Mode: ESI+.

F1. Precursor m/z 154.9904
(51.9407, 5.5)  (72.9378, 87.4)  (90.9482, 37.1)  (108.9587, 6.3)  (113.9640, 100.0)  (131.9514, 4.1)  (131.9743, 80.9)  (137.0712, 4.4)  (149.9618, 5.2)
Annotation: Reads as inorganic or metal-containing ion. (p = 0.80). RT 50 s.

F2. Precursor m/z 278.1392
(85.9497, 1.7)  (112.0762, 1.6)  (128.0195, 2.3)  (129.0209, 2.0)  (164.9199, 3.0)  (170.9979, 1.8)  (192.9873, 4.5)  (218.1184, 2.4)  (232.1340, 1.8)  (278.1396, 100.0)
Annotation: Tentative composition C15H20NO4+. This scan alone may not settle the call. RT 50 s.

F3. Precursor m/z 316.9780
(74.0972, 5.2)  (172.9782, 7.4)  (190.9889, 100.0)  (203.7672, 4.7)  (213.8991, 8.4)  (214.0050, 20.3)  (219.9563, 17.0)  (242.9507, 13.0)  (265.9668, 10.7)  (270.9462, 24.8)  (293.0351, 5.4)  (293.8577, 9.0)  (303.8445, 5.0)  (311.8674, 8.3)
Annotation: Reads as inorganic or metal-containing ion. (p = 0.80). RT 51 s.

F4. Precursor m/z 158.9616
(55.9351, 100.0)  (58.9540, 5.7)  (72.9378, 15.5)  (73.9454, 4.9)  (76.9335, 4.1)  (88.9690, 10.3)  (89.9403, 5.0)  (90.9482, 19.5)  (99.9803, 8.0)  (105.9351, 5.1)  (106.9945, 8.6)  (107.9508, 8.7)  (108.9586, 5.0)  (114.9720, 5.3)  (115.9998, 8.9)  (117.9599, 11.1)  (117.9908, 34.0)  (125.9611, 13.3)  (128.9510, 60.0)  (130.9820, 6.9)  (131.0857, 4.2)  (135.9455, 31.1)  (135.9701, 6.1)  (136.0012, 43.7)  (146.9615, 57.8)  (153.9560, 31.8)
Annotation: Reads as inorganic or metal-containing ion. (p = 0.80). RT 51 s.

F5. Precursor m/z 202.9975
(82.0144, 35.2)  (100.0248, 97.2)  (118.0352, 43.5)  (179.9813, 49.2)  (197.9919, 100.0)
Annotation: Reads as magnesium adduct ion (MgC4H7N2O4S+). (p = 0.50). RT 51 s.

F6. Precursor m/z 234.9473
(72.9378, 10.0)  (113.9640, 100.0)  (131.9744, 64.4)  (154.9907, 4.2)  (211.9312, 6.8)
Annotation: Reads as inorganic or metal-containing ion. (p = 0.80). RT 54 s.

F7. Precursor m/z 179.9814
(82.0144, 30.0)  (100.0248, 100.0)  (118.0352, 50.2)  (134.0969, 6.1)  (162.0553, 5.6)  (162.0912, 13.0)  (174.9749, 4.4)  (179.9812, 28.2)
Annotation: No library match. No confident formula. Precursor loses SO3 to 100.0248. RT 54 s.

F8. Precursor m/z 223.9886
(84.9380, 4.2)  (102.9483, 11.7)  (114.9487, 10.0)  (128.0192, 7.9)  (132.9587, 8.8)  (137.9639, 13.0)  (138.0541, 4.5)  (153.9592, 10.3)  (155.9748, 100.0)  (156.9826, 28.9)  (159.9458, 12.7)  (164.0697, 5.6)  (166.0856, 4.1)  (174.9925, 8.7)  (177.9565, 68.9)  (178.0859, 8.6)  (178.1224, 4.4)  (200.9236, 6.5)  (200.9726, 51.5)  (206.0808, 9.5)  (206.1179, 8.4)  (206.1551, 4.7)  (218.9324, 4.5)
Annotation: Reads as inorganic or metal-containing ion. (p = 0.80). RT 54 s.

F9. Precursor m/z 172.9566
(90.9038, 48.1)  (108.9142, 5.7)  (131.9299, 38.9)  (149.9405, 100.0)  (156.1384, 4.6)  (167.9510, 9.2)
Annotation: Reads as inorganic or metal-containing ion. (p = 0.80). RT 54 s.

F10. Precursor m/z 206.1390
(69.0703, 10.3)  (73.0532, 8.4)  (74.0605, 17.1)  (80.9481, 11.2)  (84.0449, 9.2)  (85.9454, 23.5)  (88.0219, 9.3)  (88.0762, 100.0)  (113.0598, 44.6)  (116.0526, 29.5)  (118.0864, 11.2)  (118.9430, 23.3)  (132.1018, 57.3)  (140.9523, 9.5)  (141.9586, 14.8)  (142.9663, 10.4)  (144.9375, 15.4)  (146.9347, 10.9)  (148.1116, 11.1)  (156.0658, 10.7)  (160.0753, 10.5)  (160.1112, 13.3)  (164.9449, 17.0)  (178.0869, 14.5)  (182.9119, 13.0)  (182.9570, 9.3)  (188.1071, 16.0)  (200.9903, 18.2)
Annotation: Main product ions: 132.1018 C6H14NO2+, 88.0762 C4H10NO+. Likely formula C9H19NO4 ([M+H]+, ion C9H20NO4+). RT 55 s.

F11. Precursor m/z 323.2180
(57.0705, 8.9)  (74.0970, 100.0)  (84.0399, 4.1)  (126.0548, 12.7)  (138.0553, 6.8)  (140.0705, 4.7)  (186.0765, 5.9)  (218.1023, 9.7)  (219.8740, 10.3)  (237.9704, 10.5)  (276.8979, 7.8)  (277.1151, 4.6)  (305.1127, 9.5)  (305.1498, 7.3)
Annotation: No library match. Tentative formulas, best first: C14H31N2O6+ 0.16. Low-mass fragments fit 74.0970 C4H12N+. RT 55 s.

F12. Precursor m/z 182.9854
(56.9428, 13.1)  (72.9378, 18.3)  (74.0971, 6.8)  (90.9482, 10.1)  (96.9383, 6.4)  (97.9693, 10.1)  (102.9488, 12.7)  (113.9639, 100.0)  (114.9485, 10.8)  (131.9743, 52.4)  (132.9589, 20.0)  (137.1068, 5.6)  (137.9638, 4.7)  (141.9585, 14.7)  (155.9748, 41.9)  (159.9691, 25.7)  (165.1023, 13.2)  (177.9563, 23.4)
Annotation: Reads as inorganic or metal-containing ion. (p = 0.80). RT 55 s.

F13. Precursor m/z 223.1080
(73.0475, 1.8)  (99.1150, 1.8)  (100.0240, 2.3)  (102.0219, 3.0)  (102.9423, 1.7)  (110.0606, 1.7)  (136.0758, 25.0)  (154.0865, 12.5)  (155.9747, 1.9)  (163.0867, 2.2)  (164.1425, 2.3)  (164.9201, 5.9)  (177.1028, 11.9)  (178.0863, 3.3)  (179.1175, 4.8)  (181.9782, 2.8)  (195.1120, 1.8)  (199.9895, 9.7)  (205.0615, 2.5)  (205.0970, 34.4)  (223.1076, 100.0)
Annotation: Main product ions: 205.0970 C11H13N2O2+, 136.0758 C8H10NO+. Tentative composition C11H15N2O3+. (p = 0.81). RT 56 s.

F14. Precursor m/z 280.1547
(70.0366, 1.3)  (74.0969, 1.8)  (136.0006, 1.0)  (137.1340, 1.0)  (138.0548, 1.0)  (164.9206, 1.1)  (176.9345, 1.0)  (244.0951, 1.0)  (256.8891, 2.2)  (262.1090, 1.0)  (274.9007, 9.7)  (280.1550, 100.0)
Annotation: The ion is C15H22NO4+. This scan alone may not settle the call. RT 56 s.

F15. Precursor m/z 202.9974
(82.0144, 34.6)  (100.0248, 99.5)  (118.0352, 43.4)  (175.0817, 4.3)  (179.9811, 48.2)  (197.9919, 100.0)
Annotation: Reads as magnesium adduct ion (MgC4H7N2O4S+). (p = 0.50). RT 57 s.

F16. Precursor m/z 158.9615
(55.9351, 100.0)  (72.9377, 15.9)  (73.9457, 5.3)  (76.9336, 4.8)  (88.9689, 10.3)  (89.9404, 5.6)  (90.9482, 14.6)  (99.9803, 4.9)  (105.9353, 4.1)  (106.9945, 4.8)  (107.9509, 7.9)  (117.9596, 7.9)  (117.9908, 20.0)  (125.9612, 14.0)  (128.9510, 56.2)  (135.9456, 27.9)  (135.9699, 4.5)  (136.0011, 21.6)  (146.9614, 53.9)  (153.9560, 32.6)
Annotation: Reads as inorganic or metal-containing ion. (p = 0.80). RT 57 s.

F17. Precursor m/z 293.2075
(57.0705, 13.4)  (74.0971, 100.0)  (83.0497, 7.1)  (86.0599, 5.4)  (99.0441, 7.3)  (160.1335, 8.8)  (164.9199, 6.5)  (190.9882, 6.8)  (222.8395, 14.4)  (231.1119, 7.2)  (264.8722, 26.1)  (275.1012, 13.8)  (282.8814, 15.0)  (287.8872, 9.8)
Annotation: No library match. Tentative formulas, best first: C13H29N2O5+ 0.16. Low-mass fragments fit 160.1335 C8H18NO2+, 74.0971 C4H12N+, 57.0705 C4H9+. RT 59 s.

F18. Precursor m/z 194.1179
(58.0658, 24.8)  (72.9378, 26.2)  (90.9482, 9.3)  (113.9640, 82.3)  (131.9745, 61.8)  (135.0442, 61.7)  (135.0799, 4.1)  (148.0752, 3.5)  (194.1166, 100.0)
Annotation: Likely formula C11H16NO2 ([M]+, ion C11H16NO2+). RT 59 s.

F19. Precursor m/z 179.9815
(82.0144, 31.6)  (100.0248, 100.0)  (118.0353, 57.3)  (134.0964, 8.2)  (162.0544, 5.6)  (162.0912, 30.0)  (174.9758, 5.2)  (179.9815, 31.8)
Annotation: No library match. No confident formula. Precursor loses SO3 to 100.0248. RT 60 s.

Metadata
Source given for the study: environmental samples
MS platform: Q Exactive
Study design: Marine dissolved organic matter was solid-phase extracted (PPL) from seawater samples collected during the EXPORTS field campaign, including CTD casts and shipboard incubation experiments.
Sample metadata: material: seawater dissolved organic matter (PPL extract); method: LC-MS/MS positive mode, Q Exactive; setting: shipboard incubation experiment
Title: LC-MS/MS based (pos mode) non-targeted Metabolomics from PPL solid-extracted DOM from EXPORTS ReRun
Tags: dom, EXPORTS, Marine Metabolomics
